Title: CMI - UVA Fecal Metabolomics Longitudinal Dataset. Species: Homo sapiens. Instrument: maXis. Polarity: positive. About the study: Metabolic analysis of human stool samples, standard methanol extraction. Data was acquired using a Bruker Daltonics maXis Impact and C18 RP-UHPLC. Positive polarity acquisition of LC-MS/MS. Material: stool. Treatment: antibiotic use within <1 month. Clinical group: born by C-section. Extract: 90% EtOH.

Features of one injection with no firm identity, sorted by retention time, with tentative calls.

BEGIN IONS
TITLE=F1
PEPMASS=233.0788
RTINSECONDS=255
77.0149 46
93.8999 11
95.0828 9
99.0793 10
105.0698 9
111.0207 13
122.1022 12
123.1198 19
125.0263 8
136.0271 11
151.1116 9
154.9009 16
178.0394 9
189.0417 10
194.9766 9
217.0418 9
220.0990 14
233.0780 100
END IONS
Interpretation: Best ion formula, uncertain: C11H14NaO4+. This scan alone may not settle the call.

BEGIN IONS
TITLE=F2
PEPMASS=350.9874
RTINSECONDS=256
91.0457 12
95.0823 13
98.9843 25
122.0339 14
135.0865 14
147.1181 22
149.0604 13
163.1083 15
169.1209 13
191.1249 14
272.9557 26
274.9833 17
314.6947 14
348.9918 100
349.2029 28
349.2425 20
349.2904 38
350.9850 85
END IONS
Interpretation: Best ion formula, uncertain: C9H18Cl3NaO4P+. The selected precursor is its M+2 isotope peak.

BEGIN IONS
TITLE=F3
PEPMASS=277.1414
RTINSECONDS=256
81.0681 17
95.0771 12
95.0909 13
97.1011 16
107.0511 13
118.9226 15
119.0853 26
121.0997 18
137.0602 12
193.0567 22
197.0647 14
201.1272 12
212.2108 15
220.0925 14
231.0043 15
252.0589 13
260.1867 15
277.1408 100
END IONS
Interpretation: The ion is C14H22NaO4+. Another ion of the same compound would help confirm this.

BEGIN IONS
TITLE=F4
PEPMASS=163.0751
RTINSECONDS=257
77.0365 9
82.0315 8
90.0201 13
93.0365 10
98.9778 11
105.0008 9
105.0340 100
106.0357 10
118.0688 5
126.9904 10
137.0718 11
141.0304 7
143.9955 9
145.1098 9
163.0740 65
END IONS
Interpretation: Likely formula C10H10O2 ([M+H]+, ion C10H11O2+). This scan alone may not settle the call.
Structure candidates for C10H10O2 [M+H]+, most likely first: Benzoylacetone, CC(=O)CC(=O)c1ccccc1: 0.37; 1-(7-methoxycyclohepta-1,3,4,6-tetraen-1-yl)ethanone, COC1=CC=C=CC=C1C(C)=O: 0.16; Allyl benzoate, C=CCOC(=O)c1ccccc1: 0.05; something else: 0.42
Peak formulas, by exact mass: 105.0340 C7H5O+ (C3H6O lost); 163.0740 C10H11O2+ precursor

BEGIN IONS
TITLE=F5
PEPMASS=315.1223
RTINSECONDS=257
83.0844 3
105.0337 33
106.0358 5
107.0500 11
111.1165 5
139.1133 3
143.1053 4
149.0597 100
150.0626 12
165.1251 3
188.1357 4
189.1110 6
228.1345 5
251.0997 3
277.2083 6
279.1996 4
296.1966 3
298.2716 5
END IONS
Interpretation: Tentatively Diethylene glycol dibenzoate, O=C(OCCOCCOC(=O)c1ccccc1)c1ccccc1 or a related isomer (C18H18O5, [M+H]+).
Structure candidates for C18H18O5 [M+H]+, most likely first: Diethylene glycol dibenzoate, O=C(OCCOCCOC(=O)c1ccccc1)c1ccccc1: 0.45; something else: 0.55
Peak formulas, by exact mass: 105.0337 C7H5O+; 149.0597 C9H9O2+ (C9H10O3 lost)

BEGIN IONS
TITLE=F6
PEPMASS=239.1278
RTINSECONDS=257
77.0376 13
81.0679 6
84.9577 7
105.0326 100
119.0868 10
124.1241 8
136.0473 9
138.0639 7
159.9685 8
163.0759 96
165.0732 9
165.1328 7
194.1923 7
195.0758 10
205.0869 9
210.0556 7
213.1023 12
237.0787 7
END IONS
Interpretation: Likely formula C13H18O4 ([M+H]+, ion C13H19O4+). Likely class: Benzene and substituted derivatives.
Peak formulas, by exact mass: 77.0376 C6H5+ (C7H14O4 lost); 105.0326 C7H5O+ (C6H14O3 lost); 163.0759 C10H11O2+ (C3H8O2 lost)

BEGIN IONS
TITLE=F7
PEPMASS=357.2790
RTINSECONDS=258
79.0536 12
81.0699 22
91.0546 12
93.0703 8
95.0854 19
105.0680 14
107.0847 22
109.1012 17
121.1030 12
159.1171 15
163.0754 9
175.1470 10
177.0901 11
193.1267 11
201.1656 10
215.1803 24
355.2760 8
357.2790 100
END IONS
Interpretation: The ion is C24H37O2+.

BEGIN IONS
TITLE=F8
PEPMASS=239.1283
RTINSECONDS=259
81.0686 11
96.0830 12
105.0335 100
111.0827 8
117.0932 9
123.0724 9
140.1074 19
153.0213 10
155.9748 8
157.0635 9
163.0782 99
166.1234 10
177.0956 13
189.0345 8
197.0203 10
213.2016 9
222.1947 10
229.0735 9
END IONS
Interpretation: The ion is C13H19O4+. This scan alone may not settle the call. Much of the strong signal is not assigned to this ion.

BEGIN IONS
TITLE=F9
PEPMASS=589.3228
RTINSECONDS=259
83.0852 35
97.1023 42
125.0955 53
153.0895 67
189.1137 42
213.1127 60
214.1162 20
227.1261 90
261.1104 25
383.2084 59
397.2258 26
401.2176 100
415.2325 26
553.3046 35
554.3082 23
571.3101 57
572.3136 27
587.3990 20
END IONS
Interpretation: Best ion formula, uncertain: C29H49O12+. Another ion of the same compound would help confirm this.

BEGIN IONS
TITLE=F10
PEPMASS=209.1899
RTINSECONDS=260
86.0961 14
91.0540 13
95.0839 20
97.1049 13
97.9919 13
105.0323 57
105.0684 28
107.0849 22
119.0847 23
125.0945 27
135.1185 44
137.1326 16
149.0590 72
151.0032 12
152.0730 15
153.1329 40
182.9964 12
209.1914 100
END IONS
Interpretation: By mass alone: 137.1326 C10H17+, 107.0849 C8H11+.

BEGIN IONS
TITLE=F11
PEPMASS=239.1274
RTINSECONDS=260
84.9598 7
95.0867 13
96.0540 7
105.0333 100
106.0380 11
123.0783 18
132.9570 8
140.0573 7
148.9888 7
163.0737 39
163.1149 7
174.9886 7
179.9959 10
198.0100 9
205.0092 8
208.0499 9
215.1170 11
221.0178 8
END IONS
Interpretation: Likely formula C13H18O4 ([M+H]+, ion C13H19O4+). This scan alone may not settle the call.
Peak formulas, by exact mass: 105.0333 C7H5O+ (C6H14O3 lost)

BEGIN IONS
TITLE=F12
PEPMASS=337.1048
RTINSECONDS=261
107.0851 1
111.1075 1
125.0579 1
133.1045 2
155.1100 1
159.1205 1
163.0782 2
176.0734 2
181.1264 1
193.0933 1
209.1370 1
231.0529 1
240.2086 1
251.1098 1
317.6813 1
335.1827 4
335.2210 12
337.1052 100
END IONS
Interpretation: Best ion formula, uncertain: C18H18NaO5+. Another ion of the same compound would help confirm this.

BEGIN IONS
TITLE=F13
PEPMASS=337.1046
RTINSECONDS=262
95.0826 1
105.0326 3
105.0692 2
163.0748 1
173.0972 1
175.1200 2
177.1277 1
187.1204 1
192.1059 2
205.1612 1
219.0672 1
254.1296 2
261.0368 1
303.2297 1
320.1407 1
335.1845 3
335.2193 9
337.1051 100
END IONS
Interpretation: Best ion formula, uncertain: C18H18NaO5+. Another ion of the same compound would help confirm this.

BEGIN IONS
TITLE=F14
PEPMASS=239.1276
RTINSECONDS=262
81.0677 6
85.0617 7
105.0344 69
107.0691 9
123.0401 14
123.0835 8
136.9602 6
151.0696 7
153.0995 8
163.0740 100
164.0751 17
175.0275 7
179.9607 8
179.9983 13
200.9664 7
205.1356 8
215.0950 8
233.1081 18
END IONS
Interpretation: The ion is C13H19O4+. This scan alone may not settle the call.

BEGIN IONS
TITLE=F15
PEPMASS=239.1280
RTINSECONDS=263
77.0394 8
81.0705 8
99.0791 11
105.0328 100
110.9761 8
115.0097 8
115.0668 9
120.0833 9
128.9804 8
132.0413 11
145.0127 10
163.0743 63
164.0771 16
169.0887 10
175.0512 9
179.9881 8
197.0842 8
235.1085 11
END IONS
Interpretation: Likely formula C13H18O4 ([M+H]+, ion C13H19O4+). Likely class: Benzene and substituted derivatives.
Peak formulas, by exact mass: 81.0705 C6H9+ (C7H10O4 lost); 105.0328 C7H5O+ (C6H14O3 lost); 163.0743 C10H11O2+ (C3H8O2 lost)
